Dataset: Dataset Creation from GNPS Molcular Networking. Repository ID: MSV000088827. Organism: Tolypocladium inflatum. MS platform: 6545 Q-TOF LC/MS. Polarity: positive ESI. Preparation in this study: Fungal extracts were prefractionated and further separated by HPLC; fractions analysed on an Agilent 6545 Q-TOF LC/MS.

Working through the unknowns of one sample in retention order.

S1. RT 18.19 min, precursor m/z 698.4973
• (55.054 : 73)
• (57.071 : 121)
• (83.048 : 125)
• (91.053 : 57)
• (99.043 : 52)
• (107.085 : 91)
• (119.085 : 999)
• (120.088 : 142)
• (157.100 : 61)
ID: Low-mass fragments fit 157.100 C12H13+, 119.085 C9H11+, 107.085 C8H11+, 55.054 C4H7+.

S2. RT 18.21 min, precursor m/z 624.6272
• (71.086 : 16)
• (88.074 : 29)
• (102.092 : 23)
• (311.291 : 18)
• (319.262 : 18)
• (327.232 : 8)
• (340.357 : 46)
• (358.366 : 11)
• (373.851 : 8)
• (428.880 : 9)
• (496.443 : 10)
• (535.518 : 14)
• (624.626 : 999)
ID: The ion is C40H82NO3+.

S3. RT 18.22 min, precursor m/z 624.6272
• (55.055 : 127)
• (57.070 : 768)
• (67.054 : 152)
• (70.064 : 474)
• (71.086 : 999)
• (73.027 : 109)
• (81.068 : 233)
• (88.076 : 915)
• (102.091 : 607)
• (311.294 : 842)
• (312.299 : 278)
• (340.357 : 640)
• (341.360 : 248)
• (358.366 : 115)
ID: Likely formula C40H81NO3 ([M+H]+, ion C40H82NO3+). Likely class: Fatty Acyls. (p = 0.70).
Candidates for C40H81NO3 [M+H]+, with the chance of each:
- 2-[2-hydroxyethyl(octadecyl)amino]ethyl octadecanoate, CCCCCCCCCCCCCCCCCCN(CCO)CCOC(=O)CCCCCCCCCCCCCCCCC (48%)
- none of these (52%)
Annotated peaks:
- m/z 358.366 C22H48NO2+
- m/z 340.357 C22H46NO+
- m/z 311.294 C20H39O2+
- m/z 102.091 C5H12NO+
- m/z 88.076 C4H10NO+
- m/z 73.027 C3H5O2+
- m/z 71.086 C5H11+
- m/z 70.064 C4H8N+
- m/z 67.054 C5H7+
- m/z 57.070 C4H9+

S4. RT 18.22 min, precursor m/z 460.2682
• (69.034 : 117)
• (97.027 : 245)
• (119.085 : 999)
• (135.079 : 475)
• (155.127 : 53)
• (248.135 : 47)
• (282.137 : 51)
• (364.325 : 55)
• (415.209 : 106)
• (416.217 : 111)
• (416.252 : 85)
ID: The ion is C26H38NO6+. This scan alone may not settle the call. (p = 0.91).
Annotated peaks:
- m/z 416.217 C24H32O6+•
- m/z 415.209 C24H31O6+ loss of C2H7N
- m/z 135.079 C9H11O+
- m/z 119.085 C9H11+
- m/z 69.034 C4H5O+

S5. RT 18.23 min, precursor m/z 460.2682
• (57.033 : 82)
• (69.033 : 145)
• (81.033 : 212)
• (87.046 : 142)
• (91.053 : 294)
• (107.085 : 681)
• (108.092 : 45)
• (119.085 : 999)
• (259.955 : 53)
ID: The ion is C26H38NO6+. This scan alone may not settle the call. (p = 0.94).
Annotated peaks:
- m/z 119.085 C9H11+
- m/z 107.085 C8H11+
- m/z 91.053 C7H7+
- m/z 81.033 C5H5O+
- m/z 69.033 C4H5O+
- m/z 57.033 C3H5O+

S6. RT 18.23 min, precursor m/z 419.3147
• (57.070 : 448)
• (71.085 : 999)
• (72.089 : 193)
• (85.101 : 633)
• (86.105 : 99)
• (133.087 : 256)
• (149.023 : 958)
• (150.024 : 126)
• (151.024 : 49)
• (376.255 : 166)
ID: Formula candidates: C26H43O4+, score 0.55. Top candidate: [M+H]+ of C26H42O4. If C26H43O4+: fragment formulas: 149.023 C8H5O3+, 85.101 C6H13+, 71.085 C5H11+, 57.070 C4H9+.

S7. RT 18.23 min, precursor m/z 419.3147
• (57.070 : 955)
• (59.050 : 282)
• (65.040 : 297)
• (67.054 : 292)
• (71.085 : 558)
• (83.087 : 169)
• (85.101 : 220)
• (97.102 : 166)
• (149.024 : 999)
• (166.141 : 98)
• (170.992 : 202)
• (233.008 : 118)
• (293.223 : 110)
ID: Formula candidates: C26H43O4+, score 0.77. Top candidate: [M+H]+ of C26H42O4. If C26H43O4+: assigned ions: 149.024 C8H5O3+, 97.102 C7H13+, 85.101 C6H13+, 71.085 C5H11+, 67.054 C5H7+, 57.070 C4H9+. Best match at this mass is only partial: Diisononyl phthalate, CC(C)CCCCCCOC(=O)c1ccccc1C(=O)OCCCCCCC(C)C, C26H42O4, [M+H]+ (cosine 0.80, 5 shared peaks).

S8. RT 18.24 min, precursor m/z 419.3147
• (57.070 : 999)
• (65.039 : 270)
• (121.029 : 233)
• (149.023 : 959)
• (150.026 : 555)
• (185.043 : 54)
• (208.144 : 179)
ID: Tentatively Diisononyl phthalate, CC(C)CCCCCCOC(=O)c1ccccc1C(=O)OCCCCCCC(C)C or a related isomer (C26H42O4, [M+H]+). Likely class: Benzene and substituted derivatives. (p = 0.58).
Candidates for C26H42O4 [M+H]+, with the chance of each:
- Diisononyl phthalate, CC(C)CCCCCCOC(=O)c1ccccc1C(=O)OCCCCCCC(C)C (58%)
- CC(C)CCCCCCCOC(=O)c1ccccc1C(=O)OCCCCCC(C)C (6%)
- Dinonyl phthalate, CCCCCCCCCOC(=O)c1ccccc1C(=O)OCCCCCCCCC (5%)
- Bis(3,5,5-trimethylhexyl) phthalate, CC(CCOC(=O)c1ccccc1C(=O)OCCC(C)CC(C)(C)C)CC(C)(C)C (5%)
- CC(C)CCCCCCCCOC(=O)c1ccccc1C(=O)OCCCCC(C)C (4%)
- none of these (22%)
Annotated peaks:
- m/z 149.023 C8H5O3+
- m/z 121.029 C7H5O2+
- m/z 65.039 C5H5+
- m/z 57.070 C4H9+

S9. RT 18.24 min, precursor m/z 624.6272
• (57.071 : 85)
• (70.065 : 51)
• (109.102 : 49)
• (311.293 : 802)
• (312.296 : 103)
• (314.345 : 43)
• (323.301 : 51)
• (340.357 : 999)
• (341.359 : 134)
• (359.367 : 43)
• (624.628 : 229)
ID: Tentatively 2-[2-hydroxyethyl(octadecyl)amino]ethyl octadecanoate, CCCCCCCCCCCCCCCCCCN(CCO)CCOC(=O)CCCCCCCCCCCCCCCCC or a related isomer (C40H81NO3, [M+H]+). Likely class: Fatty Acyls. (p = 0.70).
Candidates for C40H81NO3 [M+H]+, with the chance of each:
- 2-[2-hydroxyethyl(octadecyl)amino]ethyl octadecanoate, CCCCCCCCCCCCCCCCCCN(CCO)CCOC(=O)CCCCCCCCCCCCCCCCC (70%)
- none of these (30%)
Annotated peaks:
- m/z 624.628 C40H82NO3+ (precursor)
- m/z 340.357 C22H46NO+
- m/z 311.293 C20H39O2+
- m/z 70.065 C4H8N+
- m/z 57.071 C4H9+

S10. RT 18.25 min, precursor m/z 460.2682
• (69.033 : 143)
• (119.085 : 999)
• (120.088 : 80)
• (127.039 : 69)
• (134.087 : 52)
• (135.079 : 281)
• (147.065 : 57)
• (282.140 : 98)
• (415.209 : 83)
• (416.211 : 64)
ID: Low-mass fragments fit 127.039 C6H7O3+, 119.085 C9H11+.

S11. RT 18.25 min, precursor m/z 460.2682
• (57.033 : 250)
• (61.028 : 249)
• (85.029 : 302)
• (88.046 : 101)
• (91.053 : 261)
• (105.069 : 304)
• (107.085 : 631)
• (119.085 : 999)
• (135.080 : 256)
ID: Formula candidates: C26H38NO6+, score 0.51. If C26H38NO6+: assigned ions: 135.080 C9H11O+, 119.085 C9H11+, 107.085 C8H11+, 105.069 C8H9+, 91.053 C7H7+, 85.029 C4H5O2+, 61.028 C2H5O2+, 57.033 C3H5O+.

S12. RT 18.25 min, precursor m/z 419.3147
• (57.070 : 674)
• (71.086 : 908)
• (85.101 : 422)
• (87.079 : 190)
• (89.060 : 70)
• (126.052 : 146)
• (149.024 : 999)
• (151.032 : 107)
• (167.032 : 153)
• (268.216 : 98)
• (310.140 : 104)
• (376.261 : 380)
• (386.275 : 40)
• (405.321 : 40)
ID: Formula candidates: C26H43O4+, score 0.81. If C26H43O4+: peaks explained: 149.024 C8H5O3+, 85.101 C6H13+, 71.086 C5H11+, 57.070 C4H9+.

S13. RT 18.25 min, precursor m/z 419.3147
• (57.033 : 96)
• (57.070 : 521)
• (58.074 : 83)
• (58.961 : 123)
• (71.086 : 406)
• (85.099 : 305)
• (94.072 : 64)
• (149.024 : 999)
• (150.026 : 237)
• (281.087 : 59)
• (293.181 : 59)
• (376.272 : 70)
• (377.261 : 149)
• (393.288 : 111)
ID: Likely formula C26H42O4 ([M+H]+, ion C26H43O4+). Likely class: Benzene and substituted derivatives. This scan alone may not settle the call. (p = 0.91).
Candidates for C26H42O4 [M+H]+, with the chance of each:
- Diisononyl phthalate, CC(C)CCCCCCOC(=O)c1ccccc1C(=O)OCCCCCCC(C)C (23%)
- Bis(3,5,5-trimethylhexyl) phthalate, CC(CCOC(=O)c1ccccc1C(=O)OCCC(C)CC(C)(C)C)CC(C)(C)C (8%)
- CC(C)CCCCCCCCOC(=O)c1ccccc1C(=O)OCCCCC(C)C (8%)
- CC(C)CCCCCCCOC(=O)c1ccccc1C(=O)OCCCCCC(C)C (6%)
- Octyl decyl phthalate, CCCCCCCCCCOC(=O)c1ccccc1C(=O)OCCCCCCCC (5%)
- none of these (50%)
Annotated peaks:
- m/z 149.024 C8H5O3+
- m/z 71.086 C5H11+
- m/z 57.070 C4H9+
- m/z 57.033 C3H5O+

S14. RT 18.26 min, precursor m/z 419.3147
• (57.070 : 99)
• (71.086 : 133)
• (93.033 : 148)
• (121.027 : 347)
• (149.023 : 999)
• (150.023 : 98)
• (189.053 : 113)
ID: Tentatively Diisononyl phthalate, CC(C)CCCCCCOC(=O)c1ccccc1C(=O)OCCCCCCC(C)C or a related isomer (C26H42O4, [M+H]+). Likely class: Benzene and substituted derivatives. (p = 0.59).
Candidates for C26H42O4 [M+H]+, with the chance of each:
- Diisononyl phthalate, CC(C)CCCCCCOC(=O)c1ccccc1C(=O)OCCCCCCC(C)C (59%)
- CC(C)CCCCCCCOC(=O)c1ccccc1C(=O)OCCCCCC(C)C (6%)
- Dinonyl phthalate, CCCCCCCCCOC(=O)c1ccccc1C(=O)OCCCCCCCCC (5%)
- Bis(3,5,5-trimethylhexyl) phthalate, CC(CCOC(=O)c1ccccc1C(=O)OCCC(C)CC(C)(C)C)CC(C)(C)C (5%)
- CC(C)CCCCCCCCOC(=O)c1ccccc1C(=O)OCCCCC(C)C (4%)
- none of these (21%)
Annotated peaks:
- m/z 189.053 C11H9O3+
- m/z 149.023 C8H5O3+
- m/z 93.033 C6H5O+
- m/z 71.086 C5H11+
- m/z 57.070 C4H9+

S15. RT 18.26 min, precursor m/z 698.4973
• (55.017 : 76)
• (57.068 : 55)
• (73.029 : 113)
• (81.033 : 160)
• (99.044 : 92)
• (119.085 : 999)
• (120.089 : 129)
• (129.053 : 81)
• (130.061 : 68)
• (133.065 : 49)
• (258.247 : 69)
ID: Low-mass fragments fit 119.085 C9H11+, 73.029 C3H5O2+, 55.017 C3H3O+.

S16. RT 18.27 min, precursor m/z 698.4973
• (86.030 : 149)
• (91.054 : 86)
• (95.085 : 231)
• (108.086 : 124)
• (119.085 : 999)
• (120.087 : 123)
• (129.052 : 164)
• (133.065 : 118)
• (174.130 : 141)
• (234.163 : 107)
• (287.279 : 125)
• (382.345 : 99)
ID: Low-mass fragments fit 119.085 C9H11+, 95.085 C7H11+, 91.054 C7H7+.

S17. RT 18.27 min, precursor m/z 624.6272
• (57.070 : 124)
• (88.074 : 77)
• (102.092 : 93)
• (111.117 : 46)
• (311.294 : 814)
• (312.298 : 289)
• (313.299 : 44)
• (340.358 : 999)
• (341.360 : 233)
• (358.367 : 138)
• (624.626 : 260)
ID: Likely 2-[2-hydroxyethyl(octadecyl)amino]ethyl octadecanoate, CCCCCCCCCCCCCCCCCCN(CCO)CCOC(=O)CCCCCCCCCCCCCCCCC or a close isomer (C40H81NO3, [M+H]+). Likely class: Fatty Acyls. (p = 0.71).
Candidates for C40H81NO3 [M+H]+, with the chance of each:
- 2-[2-hydroxyethyl(octadecyl)amino]ethyl octadecanoate, CCCCCCCCCCCCCCCCCCN(CCO)CCOC(=O)CCCCCCCCCCCCCCCCC (71%)
- none of these (29%)
Annotated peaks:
- m/z 624.626 C40H82NO3+ (precursor)
- m/z 358.367 C22H48NO2+
- m/z 340.358 C22H46NO+
- m/z 311.294 C20H39O2+
- m/z 111.117 C8H15+
- m/z 102.092 C5H12NO+
- m/z 57.070 C4H9+

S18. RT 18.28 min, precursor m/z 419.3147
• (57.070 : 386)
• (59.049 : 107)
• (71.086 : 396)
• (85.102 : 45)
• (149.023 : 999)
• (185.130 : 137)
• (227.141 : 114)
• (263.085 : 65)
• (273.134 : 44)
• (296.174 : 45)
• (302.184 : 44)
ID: Low-mass fragments fit 71.086 C5H11+, 59.049 C3H7O+, 57.070 C4H9+. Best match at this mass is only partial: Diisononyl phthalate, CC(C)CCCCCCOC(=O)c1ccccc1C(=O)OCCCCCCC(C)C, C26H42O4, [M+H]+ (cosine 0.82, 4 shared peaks).

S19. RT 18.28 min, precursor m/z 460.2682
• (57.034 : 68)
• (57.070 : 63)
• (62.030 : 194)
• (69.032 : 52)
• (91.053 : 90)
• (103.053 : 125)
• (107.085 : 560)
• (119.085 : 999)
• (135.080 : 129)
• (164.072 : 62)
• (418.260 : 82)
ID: Low-mass fragments fit 119.085 C9H11+, 107.085 C8H11+, 57.070 C4H9+, 57.034 C3H5O+. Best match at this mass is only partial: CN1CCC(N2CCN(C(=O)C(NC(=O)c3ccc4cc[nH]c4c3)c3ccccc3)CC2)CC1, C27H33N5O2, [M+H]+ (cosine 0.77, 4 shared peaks).

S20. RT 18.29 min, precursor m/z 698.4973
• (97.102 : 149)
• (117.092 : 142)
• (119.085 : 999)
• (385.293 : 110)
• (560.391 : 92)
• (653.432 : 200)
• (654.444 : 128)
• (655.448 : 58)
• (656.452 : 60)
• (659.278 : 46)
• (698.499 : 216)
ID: Low-mass fragments fit 119.085 C9H11+, 117.092 C6H13O2+, 97.102 C7H13+. Formula candidates: C42H68NO7+, score 0.28.

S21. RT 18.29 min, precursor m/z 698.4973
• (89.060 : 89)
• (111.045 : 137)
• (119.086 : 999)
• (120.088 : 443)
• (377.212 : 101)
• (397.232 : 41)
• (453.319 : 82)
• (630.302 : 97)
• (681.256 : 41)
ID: Low-mass fragments fit 119.086 C9H11+, 89.060 C4H9O2+.

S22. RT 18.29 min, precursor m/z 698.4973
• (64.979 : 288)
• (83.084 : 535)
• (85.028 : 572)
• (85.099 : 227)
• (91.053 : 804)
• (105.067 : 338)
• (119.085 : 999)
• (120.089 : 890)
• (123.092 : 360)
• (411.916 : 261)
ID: Low-mass fragments fit 123.092 C7H11N2+, 119.085 C9H11+, 85.028 C4H5O2+, 83.084 C6H11+.

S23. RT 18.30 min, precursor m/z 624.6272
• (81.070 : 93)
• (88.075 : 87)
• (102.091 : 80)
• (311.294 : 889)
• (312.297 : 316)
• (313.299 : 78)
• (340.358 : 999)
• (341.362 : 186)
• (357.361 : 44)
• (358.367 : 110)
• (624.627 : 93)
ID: Likely 2-[2-hydroxyethyl(octadecyl)amino]ethyl octadecanoate, CCCCCCCCCCCCCCCCCCN(CCO)CCOC(=O)CCCCCCCCCCCCCCCCC or a close isomer (C40H81NO3, [M+H]+). Likely class: Fatty Acyls. (p = 0.70).
Candidates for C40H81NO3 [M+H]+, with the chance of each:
- 2-[2-hydroxyethyl(octadecyl)amino]ethyl octadecanoate, CCCCCCCCCCCCCCCCCCN(CCO)CCOC(=O)CCCCCCCCCCCCCCCCC (70%)
- none of these (30%)
Annotated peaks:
- m/z 624.627 C40H82NO3+ (precursor)
- m/z 358.367 C22H48NO2+
- m/z 340.358 C22H46NO+
- m/z 311.294 C20H39O2+
- m/z 102.091 C5H12NO+
- m/z 88.075 C4H10NO+
- m/z 81.070 C6H9+

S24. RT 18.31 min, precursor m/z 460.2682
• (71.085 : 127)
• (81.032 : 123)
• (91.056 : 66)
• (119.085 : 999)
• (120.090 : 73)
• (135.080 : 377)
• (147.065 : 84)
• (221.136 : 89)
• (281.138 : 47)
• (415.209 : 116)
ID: Mass differences fit C2H7N to 415.209. Low-mass fragments fit 119.085 C9H11+, 71.085 C5H11+.

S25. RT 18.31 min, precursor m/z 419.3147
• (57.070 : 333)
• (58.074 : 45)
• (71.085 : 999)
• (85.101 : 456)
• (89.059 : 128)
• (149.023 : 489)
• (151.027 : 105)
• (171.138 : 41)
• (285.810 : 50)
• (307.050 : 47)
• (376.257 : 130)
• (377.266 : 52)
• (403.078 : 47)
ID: Formula candidates: C26H43O4+, score 0.86. If C26H43O4+: assigned ions: 377.266 C23H37O4+, 171.138 C10H19O2+, 149.023 C8H5O3+, 85.101 C6H13+, 71.085 C5H11+, 57.070 C4H9+. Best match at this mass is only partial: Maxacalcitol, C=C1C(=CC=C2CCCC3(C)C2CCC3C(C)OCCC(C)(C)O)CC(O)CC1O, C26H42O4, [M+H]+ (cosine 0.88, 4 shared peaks).

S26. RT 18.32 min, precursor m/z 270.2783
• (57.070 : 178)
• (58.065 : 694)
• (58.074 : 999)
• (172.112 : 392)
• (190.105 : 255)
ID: Low-mass fragments fit 58.065 C3H8N+, 57.070 C4H9+.

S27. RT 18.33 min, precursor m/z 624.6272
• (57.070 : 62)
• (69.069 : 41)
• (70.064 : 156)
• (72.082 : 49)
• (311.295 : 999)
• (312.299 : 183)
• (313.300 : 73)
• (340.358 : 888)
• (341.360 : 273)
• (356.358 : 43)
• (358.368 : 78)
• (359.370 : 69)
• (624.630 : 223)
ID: Tentatively 2-[2-hydroxyethyl(octadecyl)amino]ethyl octadecanoate, CCCCCCCCCCCCCCCCCCN(CCO)CCOC(=O)CCCCCCCCCCCCCCCCC or a related isomer (C40H81NO3, [M+H]+). Likely class: Fatty Acyls. (p = 0.69).
Candidates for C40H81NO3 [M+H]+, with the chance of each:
- 2-[2-hydroxyethyl(octadecyl)amino]ethyl octadecanoate, CCCCCCCCCCCCCCCCCCN(CCO)CCOC(=O)CCCCCCCCCCCCCCCCC (69%)
- none of these (31%)
Annotated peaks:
- m/z 624.630 C40H82NO3+ (precursor)
- m/z 358.368 C22H48NO2+
- m/z 340.358 C22H46NO+
- m/z 311.295 C20H39O2+
- m/z 70.064 C4H8N+
- m/z 69.069 C5H9+
- m/z 57.070 C4H9+

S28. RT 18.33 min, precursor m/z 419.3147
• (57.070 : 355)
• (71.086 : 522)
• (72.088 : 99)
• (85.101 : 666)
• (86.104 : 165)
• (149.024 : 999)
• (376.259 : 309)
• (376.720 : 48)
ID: Formula candidates: C26H43O4+, score 0.74. Top candidate: [M+H]+ of C26H42O4. If C26H43O4+: fragment formulas: 149.024 C8H5O3+, 85.101 C6H13+, 71.086 C5H11+, 57.070 C4H9+. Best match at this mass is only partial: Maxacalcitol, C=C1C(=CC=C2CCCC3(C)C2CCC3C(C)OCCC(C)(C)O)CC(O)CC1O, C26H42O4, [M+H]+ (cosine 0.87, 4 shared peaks).

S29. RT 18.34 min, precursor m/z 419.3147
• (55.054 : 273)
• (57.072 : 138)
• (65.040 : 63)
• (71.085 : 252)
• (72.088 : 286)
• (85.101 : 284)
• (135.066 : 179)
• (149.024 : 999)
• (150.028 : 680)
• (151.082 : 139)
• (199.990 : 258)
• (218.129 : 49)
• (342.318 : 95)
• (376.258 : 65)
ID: Likely formula C26H42O4 ([M+H]+, ion C26H43O4+). Likely class: Benzene and substituted derivatives. (p = 0.81).
Candidates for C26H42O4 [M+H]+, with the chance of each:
- Diisononyl phthalate, CC(C)CCCCCCOC(=O)c1ccccc1C(=O)OCCCCCCC(C)C (11%)
- Octyl decyl phthalate, CCCCCCCCCCOC(=O)c1ccccc1C(=O)OCCCCCCCC (6%)
- none of these (83%)
Annotated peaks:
- m/z 149.024 C8H5O3+
- m/z 85.101 C6H13+
- m/z 71.085 C5H11+
- m/z 55.054 C4H7+
